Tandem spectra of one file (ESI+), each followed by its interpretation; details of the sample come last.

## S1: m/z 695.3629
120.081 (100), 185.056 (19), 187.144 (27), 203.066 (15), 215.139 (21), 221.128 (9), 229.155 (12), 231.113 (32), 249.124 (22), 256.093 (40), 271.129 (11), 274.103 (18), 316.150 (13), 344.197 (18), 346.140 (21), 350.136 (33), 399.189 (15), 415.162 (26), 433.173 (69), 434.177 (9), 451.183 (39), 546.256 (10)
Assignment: By mass alone: 120.081 C8H10N+. Possible markers: 120.081 (phenylalanine immonium). Formula: undetermined. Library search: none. RT = 3.8 min

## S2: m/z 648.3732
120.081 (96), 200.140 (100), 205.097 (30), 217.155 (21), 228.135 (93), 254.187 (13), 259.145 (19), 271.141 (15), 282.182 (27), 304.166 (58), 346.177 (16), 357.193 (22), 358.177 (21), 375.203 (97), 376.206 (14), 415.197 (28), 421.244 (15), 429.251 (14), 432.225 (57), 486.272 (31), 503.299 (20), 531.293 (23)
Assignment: Best ion formula, uncertain: C31H50N7O8+. RT = 3.8 min.
Assigned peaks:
531.293: C26H39N6O6+
503.299: C25H39N6O5+
486.272: C25H36N5O5+
432.225: C21H30N5O5+
429.251: C23H33N4O4+
421.244: C21H33N4O5+
415.197: C21H27N4O5+
358.177: C19H24N3O4+
357.193: C19H25N4O3+
304.166: C16H22N3O3+
282.182: C14H24N3O3+
271.141: C11H19N4O4+
259.145: C15H19N2O2+
254.187: C13H24N3O2+
228.135: C10H18N3O3+
217.155: C10H21N2O3+
205.097: C11H13N2O2+
200.140: C9H18N3O2+
120.081: C8H10N+

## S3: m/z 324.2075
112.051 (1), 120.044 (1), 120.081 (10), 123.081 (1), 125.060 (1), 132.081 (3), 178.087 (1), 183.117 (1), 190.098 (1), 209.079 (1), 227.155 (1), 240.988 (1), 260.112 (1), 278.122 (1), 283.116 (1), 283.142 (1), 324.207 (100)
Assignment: Best ion formula, uncertain: C20H26N3O+. RT = 3.8 min.
Assigned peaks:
324.207: C20H26N3O+ (precursor)
227.155: C15H19N2+ (C5H7NO lost)
190.098: C10H12N3O+
183.117: C14H15+
132.081: C9H10N+
123.081: C8H11O+
120.081: C8H10N+
120.044: C7H6NO+
112.051: C4H6N3O+

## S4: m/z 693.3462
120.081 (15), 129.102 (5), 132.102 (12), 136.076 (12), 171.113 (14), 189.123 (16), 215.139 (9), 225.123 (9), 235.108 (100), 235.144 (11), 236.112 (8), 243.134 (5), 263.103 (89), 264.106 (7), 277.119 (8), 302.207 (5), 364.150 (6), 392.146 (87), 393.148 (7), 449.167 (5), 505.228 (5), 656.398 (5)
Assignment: By mass alone: 171.113 C8H15N2O2+, 136.076 C8H10NO+, 132.102 C6H14NO2+, 129.102 C6H13N2O+, 120.081 C8H10N+. Formula: undetermined. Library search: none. RT = 3.8 min

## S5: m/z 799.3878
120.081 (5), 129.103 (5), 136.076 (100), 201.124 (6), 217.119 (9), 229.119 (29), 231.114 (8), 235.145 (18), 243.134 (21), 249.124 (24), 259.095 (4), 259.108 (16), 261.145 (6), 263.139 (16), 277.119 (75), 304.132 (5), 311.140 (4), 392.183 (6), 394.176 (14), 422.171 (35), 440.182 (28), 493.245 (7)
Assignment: Best ion formula, uncertain: C39H55N6O12+. RT = 3.8 min.
Assigned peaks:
440.182: C23H26N3O6+
422.171: C23H24N3O5+
394.176: C22H24N3O4+
392.183: C19H26N3O6+
311.140: C18H19N2O3+
277.119: C14H17N2O4+
263.139: C14H19N2O3+
259.108: C14H15N2O3+
259.095: C11H11N6O2+
249.124: C13H17N2O3+
243.134: C11H19N2O4+
235.145: C13H19N2O2+
231.114: C13H15N2O2+
229.119: C10H17N2O4+
217.119: C9H17N2O4+
201.124: C9H17N2O3+
136.076: C8H10NO+
129.103: C6H13N2O+
120.081: C8H10N+

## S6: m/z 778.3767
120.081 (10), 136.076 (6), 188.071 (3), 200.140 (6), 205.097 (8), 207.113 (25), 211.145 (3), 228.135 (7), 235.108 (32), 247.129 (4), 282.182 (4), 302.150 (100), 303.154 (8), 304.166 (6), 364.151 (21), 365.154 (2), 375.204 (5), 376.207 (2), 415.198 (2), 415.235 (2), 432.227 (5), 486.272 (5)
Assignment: Best ion formula, uncertain: C39H52N7O10+. RT = 3.9 min.
Assigned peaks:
375.204: C19H27N4O4+
304.166: C16H22N3O3+
302.150: C16H20N3O3+
247.129: C10H19N2O5+
235.108: C12H15N2O3+
228.135: C10H18N3O3+
207.113: C11H15N2O2+
205.097: C11H13N2O2+
200.140: C9H18N3O2+
136.076: C8H10NO+
120.081: C8H10N+

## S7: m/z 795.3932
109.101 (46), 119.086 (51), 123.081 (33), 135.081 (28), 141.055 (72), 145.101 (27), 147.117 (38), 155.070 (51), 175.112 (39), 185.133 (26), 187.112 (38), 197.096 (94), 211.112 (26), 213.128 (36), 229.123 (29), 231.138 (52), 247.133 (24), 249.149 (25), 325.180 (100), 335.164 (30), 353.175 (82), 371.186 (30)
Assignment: Best ion formula, uncertain: C44H59O13+. This ion alone may not settle the call. RT = 4.0 min.
Assigned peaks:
371.186: C22H27O5+
353.175: C22H25O4+
335.164: C22H23O3+
325.180: C21H25O3+
249.149: C15H21O3+
247.133: C15H19O3+
231.138: C15H19O2+
229.123: C15H17O2+
213.128: C15H17O+
211.112: C15H15O+
197.096: C14H13O+
187.112: C13H15O+
185.133: C14H17+
175.112: C12H15O+
155.070: C8H11O3+
147.117: C11H15+
145.101: C11H13+
141.055: C7H9O3+
135.081: C9H11O+
123.081: C8H11O+
119.086: C9H11+
109.101: C8H13+

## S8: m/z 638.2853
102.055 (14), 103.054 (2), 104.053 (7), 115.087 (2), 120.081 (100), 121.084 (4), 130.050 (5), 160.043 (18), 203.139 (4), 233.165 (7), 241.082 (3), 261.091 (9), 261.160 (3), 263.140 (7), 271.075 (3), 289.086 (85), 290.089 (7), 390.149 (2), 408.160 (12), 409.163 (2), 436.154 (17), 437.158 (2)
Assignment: Best ion formula, uncertain: C29H44N5O9S+. RT = 4.1 min.
Assigned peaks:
436.154: C20H26N3O6S+
408.160: C19H26N3O5S+
263.140: C14H19N2O3+
233.165: C14H21N2O+
203.139: C9H19N2O3+
160.043: C6H10NO2S+
130.050: C5H8NO3+
120.081: C8H10N+
104.053: C4H10NS+
102.055: C4H8NO2+

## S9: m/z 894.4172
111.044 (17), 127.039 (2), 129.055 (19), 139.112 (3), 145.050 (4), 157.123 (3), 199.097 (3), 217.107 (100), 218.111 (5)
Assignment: By mass alone: 129.055 C6H9O3+, 111.044 C6H7O2+. Formula: undetermined. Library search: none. RT = 4.2 min

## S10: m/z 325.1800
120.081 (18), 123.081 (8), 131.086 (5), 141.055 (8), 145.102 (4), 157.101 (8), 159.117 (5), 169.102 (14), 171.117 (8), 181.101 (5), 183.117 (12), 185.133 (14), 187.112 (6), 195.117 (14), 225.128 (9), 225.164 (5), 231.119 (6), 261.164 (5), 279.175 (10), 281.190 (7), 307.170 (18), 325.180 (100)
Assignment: Losses from the precursor: H2O to 307.170, CO2 to 281.190, CH2O2 to 279.175, CH2O2 + H2O to 261.164. By mass alone: 171.117 C13H15+, 169.102 C13H13+, 159.117 C12H15+, 157.101 C12H13+, 145.102 C11H13+, 141.055 C7H9O3+, 131.086 C10H11+, 123.081 C8H11O+, 120.081 C8H10N+. Possible markers: 120.081 (phenylalanine immonium). Formula: undetermined. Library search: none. RT = 4.2 min

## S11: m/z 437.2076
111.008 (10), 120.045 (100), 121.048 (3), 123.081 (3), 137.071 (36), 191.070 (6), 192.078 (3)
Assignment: Candidate ion formulas, none certain: C25H29N2O5+, score 0.86. The first would be C25H28N2O5 as [M+H]+. Assuming C25H29N2O5+: peaks explained: 191.070 C11H11O3+, 137.071 C7H9N2O+, 120.045 C7H6NO+, 111.008 C5H3O3+. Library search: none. RT = 4.4 min

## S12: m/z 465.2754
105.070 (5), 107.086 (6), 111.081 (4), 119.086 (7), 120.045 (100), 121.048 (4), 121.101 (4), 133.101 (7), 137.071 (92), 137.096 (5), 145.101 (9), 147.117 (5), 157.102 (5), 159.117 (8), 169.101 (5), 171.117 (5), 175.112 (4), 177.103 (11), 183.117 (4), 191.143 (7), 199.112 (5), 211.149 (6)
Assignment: Best ion formula, uncertain: C28H37N2O4+. RT = 4.5 min.
Assigned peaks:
211.149: C16H19+
199.112: C14H15O+
191.143: C13H19O+
177.103: C10H13N2O+
175.112: C12H15O+
171.117: C13H15+
169.101: C13H13+
159.117: C12H15+
157.102: C12H13+
147.117: C11H15+
145.101: C11H13+
137.096: C9H13O+
137.071: C7H9N2O+
133.101: C10H13+
121.101: C9H13+
120.045: C7H6NO+
119.086: C9H11+
107.086: C8H11+
105.070: C8H9+

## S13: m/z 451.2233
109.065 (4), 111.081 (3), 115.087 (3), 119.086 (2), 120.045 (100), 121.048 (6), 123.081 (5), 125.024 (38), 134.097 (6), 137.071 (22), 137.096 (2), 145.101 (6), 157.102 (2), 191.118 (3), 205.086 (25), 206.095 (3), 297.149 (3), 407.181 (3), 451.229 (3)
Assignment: Best ion formula, uncertain: C26H31N2O5+. RT = 4.5 min.
Assigned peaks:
205.086: C12H13O3+
145.101: C11H13+
137.071: C7H9N2O+
134.097: C9H12N+
125.024: C6H5O3+
123.081: C8H11O+
120.045: C7H6NO+
109.065: C7H9O+
Chance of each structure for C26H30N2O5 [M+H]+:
CCCCCCn1c(=O)c(C(=O)Nc2ccc(C(=O)OCCC)cc2)c(O)c2ccccc21: 0.10
none of these: 0.90

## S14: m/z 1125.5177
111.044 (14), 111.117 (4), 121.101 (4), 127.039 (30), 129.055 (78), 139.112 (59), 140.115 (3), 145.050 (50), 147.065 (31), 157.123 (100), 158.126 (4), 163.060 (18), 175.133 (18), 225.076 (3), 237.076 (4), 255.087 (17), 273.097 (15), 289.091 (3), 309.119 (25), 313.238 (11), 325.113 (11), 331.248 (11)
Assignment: By mass alone: 163.060 C6H11O5+, 157.123 C9H17O2+, 147.065 C6H11O4+, 145.050 C6H9O4+, 139.112 C9H15O+, 129.055 C6H9O3+, 127.039 C6H7O3+, 111.044 C6H7O2+. Possible markers: 163.060 (hexose oxonium). Formula: undetermined. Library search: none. RT = 4.8 min

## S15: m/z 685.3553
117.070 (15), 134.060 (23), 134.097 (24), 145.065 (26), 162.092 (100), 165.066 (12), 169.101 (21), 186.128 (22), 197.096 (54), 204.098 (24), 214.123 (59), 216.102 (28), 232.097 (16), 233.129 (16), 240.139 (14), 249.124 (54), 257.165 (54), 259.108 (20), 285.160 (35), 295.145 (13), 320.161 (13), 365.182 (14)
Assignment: By mass alone: 169.101 C13H13+, 134.097 C9H12N+, 117.070 C9H9+. Candidate ion formulas, none certain: C33H53N2O13+, score 0.17. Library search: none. RT = 5.2 min

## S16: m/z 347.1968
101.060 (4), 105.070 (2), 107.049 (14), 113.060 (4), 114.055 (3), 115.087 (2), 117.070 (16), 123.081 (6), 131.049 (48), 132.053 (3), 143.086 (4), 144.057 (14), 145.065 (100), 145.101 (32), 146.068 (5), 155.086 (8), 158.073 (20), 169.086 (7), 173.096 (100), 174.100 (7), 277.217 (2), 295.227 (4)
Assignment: Likely formula C19H26N2O4 ([M+H]+, ion C19H27N2O4+). RT = 5.4 min.
Assigned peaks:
173.096: C12H13O+
169.086: C9H13O3+
158.073: C11H10O+•
155.086: C12H11+
145.101: C11H13+
145.065: C10H9O+
144.057: C10H8O+•
131.049: C9H7O+
123.081: C8H11O+
117.070: C9H9+
113.060: C6H9O2+
107.049: C7H7O+

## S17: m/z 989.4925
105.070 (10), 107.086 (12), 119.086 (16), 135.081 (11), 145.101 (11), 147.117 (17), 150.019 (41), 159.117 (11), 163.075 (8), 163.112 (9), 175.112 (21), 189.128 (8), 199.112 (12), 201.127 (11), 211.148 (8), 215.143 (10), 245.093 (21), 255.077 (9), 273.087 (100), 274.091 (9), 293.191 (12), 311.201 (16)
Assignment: By mass alone: 163.112 C11H15O+, 159.117 C12H15+, 147.117 C11H15+, 145.101 C11H13+, 135.081 C9H11O+, 119.086 C9H11+, 107.086 C8H11+, 105.070 C8H9+. Formula: undetermined. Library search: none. RT = 5.5 min

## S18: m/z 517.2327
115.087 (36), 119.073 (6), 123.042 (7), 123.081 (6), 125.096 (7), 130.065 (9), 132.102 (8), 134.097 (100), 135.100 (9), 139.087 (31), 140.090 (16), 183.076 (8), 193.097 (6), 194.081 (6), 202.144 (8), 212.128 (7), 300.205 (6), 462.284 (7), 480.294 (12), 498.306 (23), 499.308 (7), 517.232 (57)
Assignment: Best ion formula, uncertain: C28H34N2NaO6+. This ion alone may not settle the call. RT = 5.5 min.
Assigned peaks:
517.232: C28H34N2NaO6+ (precursor)
212.128: C11H18NO3+
202.144: C10H20NO3+
194.081: C10H12NO3+
193.097: C10H13N2O2+
183.076: C8H11N2O3+
139.087: C7H11N2O+
134.097: C9H12N+
132.102: C6H14NO2+
130.065: C9H8N+
125.096: C8H13O+
123.081: C8H11O+
123.042: C5H8NaO2+
115.087: C5H11N2O+

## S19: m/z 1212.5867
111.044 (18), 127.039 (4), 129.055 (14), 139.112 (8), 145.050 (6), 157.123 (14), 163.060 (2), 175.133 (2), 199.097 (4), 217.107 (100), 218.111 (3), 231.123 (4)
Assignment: By mass alone: 157.123 C9H17O2+, 145.050 C6H9O4+, 139.112 C9H15O+, 129.055 C6H9O3+, 111.044 C6H7O2+. Formula: undetermined. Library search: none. RT = 5.8 min

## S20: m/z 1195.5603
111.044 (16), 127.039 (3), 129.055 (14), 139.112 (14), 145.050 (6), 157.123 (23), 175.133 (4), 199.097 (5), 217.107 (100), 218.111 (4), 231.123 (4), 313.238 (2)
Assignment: By mass alone: 157.123 C9H17O2+, 145.050 C6H9O4+, 139.112 C9H15O+, 129.055 C6H9O3+, 111.044 C6H7O2+. Formula: undetermined. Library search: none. RT = 5.8 min

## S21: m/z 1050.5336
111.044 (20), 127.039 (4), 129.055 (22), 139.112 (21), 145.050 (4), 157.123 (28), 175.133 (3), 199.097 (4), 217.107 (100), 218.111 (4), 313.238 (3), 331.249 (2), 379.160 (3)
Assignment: Likely formula C46H80O25 ([M+NH4]+, ion C46H84NO25+). RT = 5.9 min.
Assigned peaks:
217.107: C10H17O5+
199.097: C10H15O4+
157.123: C9H17O2+
145.050: C6H9O4+
139.112: C9H15O+
129.055: C6H9O3+
111.044: C6H7O2+

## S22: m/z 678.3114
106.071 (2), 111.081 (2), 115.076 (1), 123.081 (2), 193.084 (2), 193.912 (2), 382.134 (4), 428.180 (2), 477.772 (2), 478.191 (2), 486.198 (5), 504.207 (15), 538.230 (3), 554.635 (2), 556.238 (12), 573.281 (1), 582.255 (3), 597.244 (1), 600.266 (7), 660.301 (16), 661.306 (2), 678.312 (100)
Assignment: Best ion formula, uncertain: C33H45N5NaO9+. RT = 5.9 min.
Assigned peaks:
678.312: C33H45N5NaO9+ (precursor)
660.301: C33H43N5NaO8+ (H2O lost)
600.266: C27H39N5NaO9+ (C6H6 lost)
573.281: C30H41N2O9+
556.238: C25H35N5NaO8+
504.207: C21H31N5NaO8+
478.191: C19H29N5NaO8+
428.180: C20H27N3NaO6+
382.134: C13H21N5NaO7+
193.084: C9H14NaO3+
123.081: C8H11O+
115.076: C6H11O2+
111.081: C7H11O+

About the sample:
Organism or sample type: Lysobacter sp. YR284
Mass spectrometer: Q Exactive
Medium: R2A
Material: culture supernatant
Method: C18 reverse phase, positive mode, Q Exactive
Extract: methanol-water (1:1)
Strain: Lysobacter sp. YR284
Study: Populus trees 153 microbial isolates
